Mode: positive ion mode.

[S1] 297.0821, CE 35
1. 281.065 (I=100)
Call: Likely siloxane background ion. This scan alone may not settle the call. (p = 0.93). RT = 30.4 min

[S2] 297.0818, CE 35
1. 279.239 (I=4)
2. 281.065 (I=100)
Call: Likely siloxane background ion. This scan alone may not settle the call. (p = 0.93). RT = 30.5 min

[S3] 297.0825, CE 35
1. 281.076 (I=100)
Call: Likely siloxane background ion. This scan alone may not settle the call. (p = 0.93). RT = 33.0 min

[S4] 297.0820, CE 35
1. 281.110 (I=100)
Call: Likely siloxane background ion. This scan alone may not settle the call. (p = 0.93). RT = 29.8 min

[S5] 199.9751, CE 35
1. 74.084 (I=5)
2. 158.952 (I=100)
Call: Likely inorganic or metal-containing ion. This scan alone may not settle the call. (p = 0.78) The spectrum may be mixed. RT = 27.7 min

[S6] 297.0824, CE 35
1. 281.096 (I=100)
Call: Likely siloxane background ion. This scan alone may not settle the call. (p = 0.93). RT = 33.0 min

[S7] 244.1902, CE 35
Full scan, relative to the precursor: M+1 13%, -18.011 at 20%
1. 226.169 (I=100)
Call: The ion is C13H26NO3+. This scan alone may not settle the call. Much of the strong signal is not assigned to this ion. RT = 31.6 min

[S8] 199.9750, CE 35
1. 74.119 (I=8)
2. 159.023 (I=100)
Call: Likely inorganic or metal-containing ion. This scan alone may not settle the call. (p = 0.78) The spectrum may be mixed. RT = 27.6 min

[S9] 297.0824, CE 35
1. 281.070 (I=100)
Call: Likely siloxane background ion. This scan alone may not settle the call. (p = 0.93). RT = 32.8 min

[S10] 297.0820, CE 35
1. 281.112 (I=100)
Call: Likely siloxane background ion. This scan alone may not settle the call. (p = 0.93). RT = 30.3 min

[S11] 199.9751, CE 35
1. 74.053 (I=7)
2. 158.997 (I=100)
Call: Likely inorganic or metal-containing ion. This scan alone may not settle the call. (p = 0.78) The spectrum may be mixed. RT = 27.5 min

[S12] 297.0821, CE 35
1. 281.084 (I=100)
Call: Likely siloxane background ion. This scan alone may not settle the call. (p = 0.93). RT = 30.1 min

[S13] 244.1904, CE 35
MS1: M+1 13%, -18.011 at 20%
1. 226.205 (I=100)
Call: The ion is C13H26NO3+. This scan alone may not settle the call. Much of the strong signal is not assigned to this ion. RT = 31.5 min

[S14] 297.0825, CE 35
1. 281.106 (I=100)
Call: Likely siloxane background ion. This scan alone may not settle the call. (p = 0.93). RT = 32.8 min

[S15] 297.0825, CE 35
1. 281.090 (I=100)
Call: Likely siloxane background ion. This scan alone may not settle the call. (p = 0.93). RT = 33.1 min

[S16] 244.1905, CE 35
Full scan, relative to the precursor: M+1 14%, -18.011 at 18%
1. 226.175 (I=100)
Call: The ion is C13H26NO3+. This scan alone may not settle the call. Much of the strong signal is not assigned to this ion. RT = 31.6 min

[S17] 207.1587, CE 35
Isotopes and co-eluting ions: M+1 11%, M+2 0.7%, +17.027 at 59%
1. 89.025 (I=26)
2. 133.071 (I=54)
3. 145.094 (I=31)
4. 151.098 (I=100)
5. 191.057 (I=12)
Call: Ion formula probably C10H23O4+. This scan alone may not settle the call. (p = 0.70). RT = 27.1 min.
Possible structures for C10H22O4 [M+H]+ (probability): Triethylene glycol monobutyl ether, CCCCOCCOCCOCCO 7%; 1-tert-butylperoxy-3-propoxypropan-2-ol, CCCOCC(O)COOC(C)(C)C 3%; none of these 90%

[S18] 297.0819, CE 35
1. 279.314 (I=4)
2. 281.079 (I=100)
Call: Likely siloxane background ion. This scan alone may not settle the call. (p = 0.93). RT = 29.9 min

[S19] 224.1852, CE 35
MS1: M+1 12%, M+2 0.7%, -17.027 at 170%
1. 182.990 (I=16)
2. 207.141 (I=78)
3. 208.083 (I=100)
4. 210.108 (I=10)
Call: Ion formula probably C10H26NO4+. This ion alone may not settle the call. Much of the strong signal is not assigned to this ion. RT = 27.1 min

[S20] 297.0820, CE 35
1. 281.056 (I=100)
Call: Likely siloxane background ion. This scan alone may not settle the call. (p = 0.93). RT = 30.2 min

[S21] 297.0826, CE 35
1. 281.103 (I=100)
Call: Likely siloxane background ion. This scan alone may not settle the call. (p = 0.93). RT = 32.8 min

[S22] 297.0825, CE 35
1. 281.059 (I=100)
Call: Likely siloxane background ion. This scan alone may not settle the call. (p = 0.93). RT = 32.9 min

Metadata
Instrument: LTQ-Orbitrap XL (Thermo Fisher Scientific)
Run details: blank or medium control
Dataset: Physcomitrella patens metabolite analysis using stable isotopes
